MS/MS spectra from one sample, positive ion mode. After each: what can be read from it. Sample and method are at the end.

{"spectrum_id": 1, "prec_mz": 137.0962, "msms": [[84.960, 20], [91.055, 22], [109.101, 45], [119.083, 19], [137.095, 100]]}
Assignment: Likely formula C9H12O ([M+H]+, ion C9H13O+). Retention 214 s.
Candidates for C9H12O [M+H]+, with the chance of each: 4-ethenylcyclohexene-1-carbaldehyde, C=CC1CC=C(C=O)CC1 (0.04) | 4,5-dimethylspiro[2.4]hept-5-en-7-one, CC1=CC(=O)C2(CC2)C1C (0.04) | 3-methyl-2-prop-1-enylcyclopent-2-en-1-one, CC=CC1=C(C)CCC1=O (0.04) | 1,2,3,5,6,7-Hexahydro-inden-4-one, O=C1CCCC2=C1CCC2 (0.04) | 1-ethenylcyclohex-3-ene-1-carbaldehyde, C=CC1(C=O)CC=CCC1 (0.04) | other (0.80)
Fragment ions: 91.055 = C7H7+ (C2H6O lost) | 109.101 = C8H13+ (CO lost) | 137.095 = C9H13O+ (precursor)

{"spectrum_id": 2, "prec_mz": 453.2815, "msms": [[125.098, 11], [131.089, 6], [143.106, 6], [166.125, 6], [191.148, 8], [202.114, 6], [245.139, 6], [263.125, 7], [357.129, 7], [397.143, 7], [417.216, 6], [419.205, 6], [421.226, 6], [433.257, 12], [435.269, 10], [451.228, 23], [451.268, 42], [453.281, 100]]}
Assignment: Mass differences fit H2O to 435.269. Small ions: 166.125 C10H16NO+. Retention 215 s.

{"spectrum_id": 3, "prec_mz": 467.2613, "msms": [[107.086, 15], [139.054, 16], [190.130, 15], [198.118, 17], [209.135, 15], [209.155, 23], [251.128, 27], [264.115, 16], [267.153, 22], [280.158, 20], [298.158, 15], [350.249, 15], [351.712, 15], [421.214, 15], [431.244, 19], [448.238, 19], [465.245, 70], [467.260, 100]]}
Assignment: Mass differences fit 2 H2O to 431.244. Retention 215 s.

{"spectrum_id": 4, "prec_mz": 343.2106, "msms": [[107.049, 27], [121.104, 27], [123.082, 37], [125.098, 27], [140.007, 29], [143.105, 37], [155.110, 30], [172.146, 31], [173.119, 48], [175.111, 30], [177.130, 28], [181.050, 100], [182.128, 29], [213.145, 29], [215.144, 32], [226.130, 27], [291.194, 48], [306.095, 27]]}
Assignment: Ion formula probably C18H31O6+. The call may need more than this one scan. Some main peaks are unassigned, so the spectrum may be mixed. Retention 215 s.

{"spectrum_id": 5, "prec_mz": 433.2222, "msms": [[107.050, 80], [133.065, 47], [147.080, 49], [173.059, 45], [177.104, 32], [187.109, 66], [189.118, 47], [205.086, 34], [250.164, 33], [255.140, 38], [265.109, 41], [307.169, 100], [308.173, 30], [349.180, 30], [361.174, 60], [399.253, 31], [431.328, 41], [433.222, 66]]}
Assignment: Ion formula probably C24H33O7+. This scan alone may not settle the call. Retention 219 s.

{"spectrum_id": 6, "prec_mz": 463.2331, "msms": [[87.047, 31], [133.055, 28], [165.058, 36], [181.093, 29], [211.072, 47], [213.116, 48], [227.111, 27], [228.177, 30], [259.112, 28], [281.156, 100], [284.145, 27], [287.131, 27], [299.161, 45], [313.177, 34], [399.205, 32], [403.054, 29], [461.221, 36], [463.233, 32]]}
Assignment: Ion formula C25H35O8+; adduct and structure open. This scan alone may not settle the call. Some main peaks are unassigned, so the spectrum may be mixed. Retention 219 s.

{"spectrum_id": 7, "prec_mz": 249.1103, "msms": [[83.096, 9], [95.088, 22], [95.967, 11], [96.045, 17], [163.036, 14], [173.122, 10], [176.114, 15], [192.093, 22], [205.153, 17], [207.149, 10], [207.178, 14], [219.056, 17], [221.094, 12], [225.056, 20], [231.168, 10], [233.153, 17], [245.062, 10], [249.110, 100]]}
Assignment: Ion formula probably C12H18NaO4+. Another ion of the same compound would help confirm this. Some main peaks are unassigned, so the spectrum may be mixed. Retention 221 s.

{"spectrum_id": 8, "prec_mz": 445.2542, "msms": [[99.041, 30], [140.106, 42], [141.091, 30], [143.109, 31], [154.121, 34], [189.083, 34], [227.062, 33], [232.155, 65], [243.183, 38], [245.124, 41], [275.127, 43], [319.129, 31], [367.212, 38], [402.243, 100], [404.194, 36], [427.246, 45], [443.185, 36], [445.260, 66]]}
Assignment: Mass differences fit H2O to 427.246. Small ions: 143.109 C8H15O2+. Retention 222 s.

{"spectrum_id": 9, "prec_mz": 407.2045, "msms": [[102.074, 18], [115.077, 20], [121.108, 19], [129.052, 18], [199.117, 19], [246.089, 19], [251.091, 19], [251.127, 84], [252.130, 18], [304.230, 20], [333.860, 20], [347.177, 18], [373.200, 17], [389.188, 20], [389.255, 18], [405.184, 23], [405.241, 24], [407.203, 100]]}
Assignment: Ion formula probably C20H32NaO7+. The call may need more than this one scan. Retention 222 s.

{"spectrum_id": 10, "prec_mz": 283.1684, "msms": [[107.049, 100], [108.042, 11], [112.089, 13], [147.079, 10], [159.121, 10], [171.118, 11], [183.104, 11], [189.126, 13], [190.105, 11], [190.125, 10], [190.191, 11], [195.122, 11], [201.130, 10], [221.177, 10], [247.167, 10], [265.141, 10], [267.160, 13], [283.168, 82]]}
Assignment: Ion formula probably C19H23O2+. Retention 223 s.
Candidates, with the chance of each: Centrolobol, Oc1ccc(CCCCC(O)CCc2ccc(O)cc2)cc1 as [M+H-H2O]+ (0.04) | 4-[1-(4-hydroxyphenyl)-4-methylcyclohexyl]phenol, CC1CCC(c2ccc(O)cc2)(c2ccc(O)cc2)CC1 as [M+H]+ (0.04) | 4-[1-(4-hydroxyphenyl)-3-methylcyclohexyl]phenol, CC1CCCC(c2ccc(O)cc2)(c2ccc(O)cc2)C1 as [M+H]+ (0.03) | other (0.89)
Fragment ions: 107.049 = C7H7O+ | 171.118 = C13H15+ | 189.126 = C13H17O+ (C6H6O lost) | 283.168 = C19H23O2+ (precursor)

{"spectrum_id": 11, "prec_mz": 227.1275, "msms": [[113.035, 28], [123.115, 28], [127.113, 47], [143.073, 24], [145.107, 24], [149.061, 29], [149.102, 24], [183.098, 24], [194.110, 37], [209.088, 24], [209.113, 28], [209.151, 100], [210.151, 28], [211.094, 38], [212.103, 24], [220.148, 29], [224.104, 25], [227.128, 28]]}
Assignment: Ion formula C12H19O4+; adduct and structure open. This scan alone may not settle the call. Some main peaks are unassigned, so the spectrum may be mixed. Retention 223 s.

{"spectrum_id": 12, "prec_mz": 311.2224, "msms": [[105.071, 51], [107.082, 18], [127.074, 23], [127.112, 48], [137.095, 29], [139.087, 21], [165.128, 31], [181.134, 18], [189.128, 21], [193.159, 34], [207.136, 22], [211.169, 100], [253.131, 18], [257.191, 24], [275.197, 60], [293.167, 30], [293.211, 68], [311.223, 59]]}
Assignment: Ion formula probably C18H31O4+. Retention 224 s.
Fragment ions: 105.071 = C8H9+ | 127.074 = C7H11O2+ | 127.112 = C8H15O+ | 137.095 = C9H13O+ | 165.128 = C11H17O+ | 193.159 = C13H21O+ | 207.136 = C13H19O2+ | 211.169 = C13H23O2+ | 257.191 = C18H25O+ (3 H2O lost) | 293.211 = C18H29O3+ (H2O lost) | 311.223 = C18H31O4+ (precursor)

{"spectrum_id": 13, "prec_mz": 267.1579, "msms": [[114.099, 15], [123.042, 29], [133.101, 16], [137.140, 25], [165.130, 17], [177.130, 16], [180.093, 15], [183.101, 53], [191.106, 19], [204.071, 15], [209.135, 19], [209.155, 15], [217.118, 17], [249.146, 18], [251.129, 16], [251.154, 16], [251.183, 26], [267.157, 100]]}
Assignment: Ion formula probably C15H23O4+. Retention 224 s.

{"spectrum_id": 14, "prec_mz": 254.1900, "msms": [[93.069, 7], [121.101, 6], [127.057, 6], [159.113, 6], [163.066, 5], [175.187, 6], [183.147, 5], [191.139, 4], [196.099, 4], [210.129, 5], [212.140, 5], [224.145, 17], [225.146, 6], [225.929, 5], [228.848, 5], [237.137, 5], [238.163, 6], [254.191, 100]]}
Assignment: Ion formula probably C18H24N+. Retention 227 s.

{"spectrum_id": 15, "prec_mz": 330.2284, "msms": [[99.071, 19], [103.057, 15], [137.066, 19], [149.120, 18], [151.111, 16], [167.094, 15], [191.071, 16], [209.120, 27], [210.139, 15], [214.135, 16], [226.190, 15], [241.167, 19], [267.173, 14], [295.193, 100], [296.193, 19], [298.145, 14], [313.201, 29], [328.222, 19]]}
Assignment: Ion formula probably C17H32NO5+. This scan alone may not settle the call. Retention 230 s.

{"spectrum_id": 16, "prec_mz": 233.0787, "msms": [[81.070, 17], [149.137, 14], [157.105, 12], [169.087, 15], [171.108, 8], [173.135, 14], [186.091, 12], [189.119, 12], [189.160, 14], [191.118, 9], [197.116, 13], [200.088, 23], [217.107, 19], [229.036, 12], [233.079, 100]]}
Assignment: Ion formula probably C11H14NaO4+. Another ion of the same compound would help confirm this. Retention 230 s.

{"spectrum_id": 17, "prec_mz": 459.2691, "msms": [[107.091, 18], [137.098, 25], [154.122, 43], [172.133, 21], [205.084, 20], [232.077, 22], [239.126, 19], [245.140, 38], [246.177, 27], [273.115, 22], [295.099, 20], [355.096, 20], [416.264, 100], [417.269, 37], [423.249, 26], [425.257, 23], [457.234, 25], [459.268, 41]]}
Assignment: Mass differences fit 2 H2O to 423.249, HNCO to 416.264. Retention 231 s.

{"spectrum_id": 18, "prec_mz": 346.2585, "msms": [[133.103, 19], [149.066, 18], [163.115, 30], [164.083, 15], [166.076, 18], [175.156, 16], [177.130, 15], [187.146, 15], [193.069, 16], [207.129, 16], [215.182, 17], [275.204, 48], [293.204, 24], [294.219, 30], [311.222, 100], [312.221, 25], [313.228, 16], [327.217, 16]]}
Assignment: Ion formula probably C18H36NO5+. This scan alone may not settle the call. Some main peaks are unassigned, so the spectrum may be mixed. Retention 231 s.

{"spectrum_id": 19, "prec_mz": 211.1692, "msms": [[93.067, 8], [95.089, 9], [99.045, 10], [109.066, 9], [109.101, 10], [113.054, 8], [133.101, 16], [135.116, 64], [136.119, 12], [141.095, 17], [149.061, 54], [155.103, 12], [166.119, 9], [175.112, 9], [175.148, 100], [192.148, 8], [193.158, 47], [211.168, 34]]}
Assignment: Likely formula C13H22O2 ([M+H]+, ion C13H23O2+). This scan alone may not settle the call. Retention 232 s.
Fragment ions: 99.045 = C5H7O2+ | 109.066 = C7H9O+ | 109.101 = C8H13+ | 133.101 = C10H13+ (C3H10O2 lost) | 135.116 = C10H15+ (C3H8O2 lost) | 175.148 = C13H19+ (2 H2O lost) | 193.158 = C13H21O+ (H2O lost) | 211.168 = C13H23O2+ (precursor)

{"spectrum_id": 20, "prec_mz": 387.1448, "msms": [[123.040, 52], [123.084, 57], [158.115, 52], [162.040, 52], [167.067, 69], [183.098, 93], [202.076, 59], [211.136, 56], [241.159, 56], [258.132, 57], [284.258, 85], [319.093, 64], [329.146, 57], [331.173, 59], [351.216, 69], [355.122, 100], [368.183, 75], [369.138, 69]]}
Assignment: Ion formula probably C21H23O7+. This scan alone may not settle the call. Some main peaks are unassigned, so the spectrum may be mixed. Retention 233 s.

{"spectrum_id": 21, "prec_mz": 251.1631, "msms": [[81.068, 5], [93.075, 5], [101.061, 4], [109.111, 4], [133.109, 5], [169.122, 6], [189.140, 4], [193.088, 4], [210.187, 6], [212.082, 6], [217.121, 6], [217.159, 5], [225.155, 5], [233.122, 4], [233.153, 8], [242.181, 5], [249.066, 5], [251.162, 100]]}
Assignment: Ion formula probably C15H23O3+. Retention 234 s.

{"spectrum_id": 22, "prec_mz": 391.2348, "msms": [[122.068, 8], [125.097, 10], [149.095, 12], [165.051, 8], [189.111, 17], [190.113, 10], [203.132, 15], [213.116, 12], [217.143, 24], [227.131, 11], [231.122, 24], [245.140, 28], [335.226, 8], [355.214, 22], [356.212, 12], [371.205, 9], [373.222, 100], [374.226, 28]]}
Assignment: Ion formula probably C19H35O8+. Retention 235 s.
Fragment ions: 125.097 = C8H13O+ | 149.095 = C10H13O+ | 189.111 = C9H17O4+ | 217.143 = C11H21O4+ | 227.131 = C12H19O4+ | 231.122 = C11H19O5+ | 245.140 = C12H21O5+ | 355.214 = C19H31O6+ (2 H2O lost) | 373.222 = C19H33O7+ (H2O lost)

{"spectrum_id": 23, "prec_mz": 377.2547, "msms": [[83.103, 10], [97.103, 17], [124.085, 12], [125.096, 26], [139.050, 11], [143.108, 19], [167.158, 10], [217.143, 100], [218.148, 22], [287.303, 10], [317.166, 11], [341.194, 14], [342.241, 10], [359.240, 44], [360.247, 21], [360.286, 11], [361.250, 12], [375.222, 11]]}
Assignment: Ion formula probably C19H37O7+. Retention 237 s.
Fragment ions: 97.103 = C7H13+ | 125.096 = C8H13O+ | 143.108 = C8H15O2+ | 217.143 = C11H21O4+ | 359.240 = C19H35O6+ (H2O lost)

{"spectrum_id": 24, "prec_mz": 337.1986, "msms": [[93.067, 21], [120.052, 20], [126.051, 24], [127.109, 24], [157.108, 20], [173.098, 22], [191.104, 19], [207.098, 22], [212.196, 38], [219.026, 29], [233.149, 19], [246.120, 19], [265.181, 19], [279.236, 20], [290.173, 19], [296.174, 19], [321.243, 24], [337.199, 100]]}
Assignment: Ion formula probably C15H25N6O3+. This scan alone may not settle the call. Retention 240 s.

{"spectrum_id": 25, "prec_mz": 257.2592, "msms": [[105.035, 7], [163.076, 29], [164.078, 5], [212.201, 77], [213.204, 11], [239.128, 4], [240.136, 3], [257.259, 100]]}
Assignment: Tentatively N-[3-(dimethylamino)propyl]decanamide, CCCCCCCCCC(=O)NCCCN(C)C (C15H32N2O, [M+H]+). Class: Fatty Acyls. Retention 241 s.
Candidates for C15H32N2O [M+H]+, with the chance of each: N-[3-(dimethylamino)propyl]decanamide, CCCCCCCCCC(=O)NCCCN(C)C (0.68) | other (0.32)
Fragment ions: 212.201 = C13H26NO+ (C2H7N lost) | 257.259 = C15H33N2O+ (precursor)

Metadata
Organism or sample type: Homo sapiens
Mass spectrometer: maXis
Preparation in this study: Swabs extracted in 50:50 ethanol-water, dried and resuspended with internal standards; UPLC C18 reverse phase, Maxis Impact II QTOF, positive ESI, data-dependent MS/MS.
Sample metadata: method: reverse phase C18, positive ESI, Maxis Impact II; clinical group: healthy; time: Week 11; material: skin swab, lower back
Title: Lululemon clothes study
Keywords: clothes, beauty
